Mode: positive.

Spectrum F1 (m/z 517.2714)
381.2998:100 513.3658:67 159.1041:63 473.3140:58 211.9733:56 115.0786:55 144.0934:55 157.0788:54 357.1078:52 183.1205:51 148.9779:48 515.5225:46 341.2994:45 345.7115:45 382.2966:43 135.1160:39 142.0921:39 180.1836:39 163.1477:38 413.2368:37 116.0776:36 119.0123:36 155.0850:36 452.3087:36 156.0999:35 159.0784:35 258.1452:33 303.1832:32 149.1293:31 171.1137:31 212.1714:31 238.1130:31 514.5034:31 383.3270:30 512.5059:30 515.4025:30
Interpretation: Small ions: 163.1477 C12H19+, 135.1160 C10H15+. RT = 819 s

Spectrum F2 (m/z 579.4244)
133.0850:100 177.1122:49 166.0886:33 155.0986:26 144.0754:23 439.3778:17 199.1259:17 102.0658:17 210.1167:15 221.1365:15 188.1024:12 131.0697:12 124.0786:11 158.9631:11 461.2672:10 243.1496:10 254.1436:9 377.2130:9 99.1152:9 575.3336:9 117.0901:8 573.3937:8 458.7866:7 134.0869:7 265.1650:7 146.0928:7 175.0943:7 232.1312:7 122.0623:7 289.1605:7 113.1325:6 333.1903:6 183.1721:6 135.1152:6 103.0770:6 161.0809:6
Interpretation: Small ions: 113.1325 C8H17+, 99.1152 C7H15+. RT = 806 s

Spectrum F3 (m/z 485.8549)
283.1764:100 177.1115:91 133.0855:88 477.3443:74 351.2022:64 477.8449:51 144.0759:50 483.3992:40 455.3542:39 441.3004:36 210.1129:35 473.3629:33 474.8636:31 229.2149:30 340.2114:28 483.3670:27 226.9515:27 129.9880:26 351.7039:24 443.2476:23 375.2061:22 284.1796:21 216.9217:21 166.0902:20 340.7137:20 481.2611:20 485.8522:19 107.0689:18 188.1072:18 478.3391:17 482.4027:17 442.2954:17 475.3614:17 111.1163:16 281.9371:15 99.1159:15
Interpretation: Small ions: 111.1163 C8H15+, 107.0689 C4H11O3+, 99.1159 C7H15+. RT = 873 s

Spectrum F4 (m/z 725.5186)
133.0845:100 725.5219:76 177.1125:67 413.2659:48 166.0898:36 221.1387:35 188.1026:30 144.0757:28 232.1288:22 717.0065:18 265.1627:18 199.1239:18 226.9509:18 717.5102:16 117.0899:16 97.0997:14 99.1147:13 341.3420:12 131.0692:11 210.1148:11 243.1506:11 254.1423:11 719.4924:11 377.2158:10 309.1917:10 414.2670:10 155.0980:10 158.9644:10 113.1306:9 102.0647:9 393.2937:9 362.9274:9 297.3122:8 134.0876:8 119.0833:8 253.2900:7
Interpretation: Small ions: 113.1306 C8H17+, 99.1147 C7H15+, 97.0997 C7H13+. RT = 855 s

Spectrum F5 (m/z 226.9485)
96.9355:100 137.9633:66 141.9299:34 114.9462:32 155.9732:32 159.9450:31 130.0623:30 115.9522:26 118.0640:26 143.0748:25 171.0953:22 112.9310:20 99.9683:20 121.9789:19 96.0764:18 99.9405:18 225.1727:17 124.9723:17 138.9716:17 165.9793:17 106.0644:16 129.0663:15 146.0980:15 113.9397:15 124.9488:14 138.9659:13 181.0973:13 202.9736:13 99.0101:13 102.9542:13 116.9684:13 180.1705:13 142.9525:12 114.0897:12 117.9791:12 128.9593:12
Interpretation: No annotation. RT = 845 s

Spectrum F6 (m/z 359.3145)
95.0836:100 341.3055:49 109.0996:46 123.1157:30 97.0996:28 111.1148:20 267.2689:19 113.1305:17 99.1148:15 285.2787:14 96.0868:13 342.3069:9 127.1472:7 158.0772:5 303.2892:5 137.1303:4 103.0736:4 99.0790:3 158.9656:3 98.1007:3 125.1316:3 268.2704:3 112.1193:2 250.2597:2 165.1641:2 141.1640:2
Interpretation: Likely the lipid MG 18:0 (C21H42O4, [M+H]+). Confidence 0.90. RT = 810 s.
Assigned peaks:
m/z 95.0836 C7H11+
m/z 97.0996 C7H13+
m/z 99.1148 C7H15+
m/z 103.0736 C5H11O2+
m/z 109.0996 C8H13+
m/z 111.1148 C8H15+
m/z 113.1305 C8H17+
m/z 123.1157 C9H15+
m/z 127.1472 C9H19+
m/z 137.1303 C10H17+
m/z 285.2787 C18H37O2+ (loss of C3H6O2)
m/z 303.2892 C18H39O3+ (loss of C3H4O)
m/z 341.3055 C21H41O3+ (loss of H2O)

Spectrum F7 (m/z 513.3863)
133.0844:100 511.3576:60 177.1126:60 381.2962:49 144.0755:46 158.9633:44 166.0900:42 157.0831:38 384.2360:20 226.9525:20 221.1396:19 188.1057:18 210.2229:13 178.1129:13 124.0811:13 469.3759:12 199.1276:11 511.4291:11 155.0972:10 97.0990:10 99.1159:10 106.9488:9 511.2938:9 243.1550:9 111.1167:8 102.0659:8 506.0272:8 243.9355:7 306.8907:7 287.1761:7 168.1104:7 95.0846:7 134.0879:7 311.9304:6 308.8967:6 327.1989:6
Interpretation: Small ions: 111.1167 C8H15+, 99.1159 C7H15+, 97.0990 C7H13+. RT = 811 s

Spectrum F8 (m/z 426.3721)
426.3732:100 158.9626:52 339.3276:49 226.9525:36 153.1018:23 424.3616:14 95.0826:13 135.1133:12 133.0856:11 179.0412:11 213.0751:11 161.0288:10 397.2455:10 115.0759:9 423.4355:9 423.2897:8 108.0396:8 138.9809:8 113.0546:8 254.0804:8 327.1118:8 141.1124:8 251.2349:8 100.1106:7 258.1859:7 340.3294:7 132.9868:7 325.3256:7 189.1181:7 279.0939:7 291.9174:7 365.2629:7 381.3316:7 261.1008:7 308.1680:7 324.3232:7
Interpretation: Small ions: 115.0759 C6H11O2+, 100.1106 C6H14N+. RT = 811 s

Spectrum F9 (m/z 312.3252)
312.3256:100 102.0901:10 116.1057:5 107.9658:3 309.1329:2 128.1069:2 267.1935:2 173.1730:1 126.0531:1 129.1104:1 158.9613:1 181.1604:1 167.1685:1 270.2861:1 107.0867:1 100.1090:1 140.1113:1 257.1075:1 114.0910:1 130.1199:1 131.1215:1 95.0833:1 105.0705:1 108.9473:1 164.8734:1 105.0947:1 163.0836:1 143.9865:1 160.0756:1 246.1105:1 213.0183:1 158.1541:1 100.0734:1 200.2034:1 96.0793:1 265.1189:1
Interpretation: Tentative composition C20H42NO+. RT = 856 s

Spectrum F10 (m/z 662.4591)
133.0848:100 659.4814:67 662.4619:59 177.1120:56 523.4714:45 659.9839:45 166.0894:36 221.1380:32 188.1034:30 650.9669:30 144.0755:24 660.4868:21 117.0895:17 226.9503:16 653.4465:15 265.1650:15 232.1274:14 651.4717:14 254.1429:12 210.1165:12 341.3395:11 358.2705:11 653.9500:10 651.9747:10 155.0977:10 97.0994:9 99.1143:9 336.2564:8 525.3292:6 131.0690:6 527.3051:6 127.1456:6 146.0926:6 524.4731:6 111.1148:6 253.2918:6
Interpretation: Small ions: 127.1456 C9H19+, 111.1148 C8H15+, 99.1143 C7H15+, 97.0994 C7H13+. RT = 861 s

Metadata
Species: Photorhabdus
Acquired on: impact
Preparation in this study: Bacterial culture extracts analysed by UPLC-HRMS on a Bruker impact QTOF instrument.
Data set: Xenorhabdus Photorhabdus GoetheUni
Tags: Xenorhabdus, Photorhabus
